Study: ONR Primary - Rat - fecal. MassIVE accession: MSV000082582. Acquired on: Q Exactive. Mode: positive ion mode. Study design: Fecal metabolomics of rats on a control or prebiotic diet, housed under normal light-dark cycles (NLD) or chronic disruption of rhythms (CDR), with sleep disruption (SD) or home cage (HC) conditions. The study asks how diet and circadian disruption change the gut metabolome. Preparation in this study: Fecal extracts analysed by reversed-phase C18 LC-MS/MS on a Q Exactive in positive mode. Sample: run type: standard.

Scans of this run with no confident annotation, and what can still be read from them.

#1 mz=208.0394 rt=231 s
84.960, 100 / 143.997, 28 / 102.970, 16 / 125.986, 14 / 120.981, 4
Probably not a sample metabolite as such: calcium adduct ion, CaC7H10N3O2+.

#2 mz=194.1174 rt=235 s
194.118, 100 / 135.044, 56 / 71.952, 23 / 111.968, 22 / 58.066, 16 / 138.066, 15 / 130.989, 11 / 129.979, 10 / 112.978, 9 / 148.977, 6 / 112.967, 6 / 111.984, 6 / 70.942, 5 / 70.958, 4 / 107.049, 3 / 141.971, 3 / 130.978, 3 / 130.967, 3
Neutral losses: C3H9N to 135.044. Likely formula C11H16NO2 ([M]+, ion C11H16NO2+).

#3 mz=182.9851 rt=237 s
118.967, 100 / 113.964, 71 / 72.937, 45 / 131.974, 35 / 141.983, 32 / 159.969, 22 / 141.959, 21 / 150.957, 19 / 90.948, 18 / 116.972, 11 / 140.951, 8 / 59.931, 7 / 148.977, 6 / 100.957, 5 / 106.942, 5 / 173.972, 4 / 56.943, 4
Likely inorganic or metal-containing ion.

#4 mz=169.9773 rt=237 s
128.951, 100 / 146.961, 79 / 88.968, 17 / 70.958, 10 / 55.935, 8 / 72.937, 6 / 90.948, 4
Likely inorganic or metal-containing ion.

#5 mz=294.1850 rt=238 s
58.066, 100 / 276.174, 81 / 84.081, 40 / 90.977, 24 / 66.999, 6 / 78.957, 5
Neutral losses: H2O to 276.174. Tentatively E-10-Hydroxyamitriptyline, CN(C)CCC=C1c2ccccc2CC(O)c2ccccc21 (C20H23NO, [M+H]+). Likely class: Dibenzocycloheptenes.
Chance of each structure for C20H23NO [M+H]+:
- E-10-Hydroxyamitriptyline, CN(C)CCC=C1c2ccccc2CC(O)c2ccccc21 0.68
- CN(C)CCCC1(O)c2ccccc2C=Cc2ccccc21 0.07
- other 0.25

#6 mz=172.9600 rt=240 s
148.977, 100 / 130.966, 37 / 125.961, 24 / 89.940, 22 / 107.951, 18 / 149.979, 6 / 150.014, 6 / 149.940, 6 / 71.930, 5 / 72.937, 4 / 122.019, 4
Likely inorganic or metal-containing ion.

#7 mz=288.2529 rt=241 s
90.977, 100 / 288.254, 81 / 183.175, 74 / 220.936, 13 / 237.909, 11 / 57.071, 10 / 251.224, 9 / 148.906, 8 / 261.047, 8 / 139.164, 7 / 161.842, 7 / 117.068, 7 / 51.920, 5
Composition C16H34NO3+; not identified further.

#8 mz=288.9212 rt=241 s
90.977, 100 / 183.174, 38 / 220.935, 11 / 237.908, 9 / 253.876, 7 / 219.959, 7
Likely inorganic or metal-containing ion.
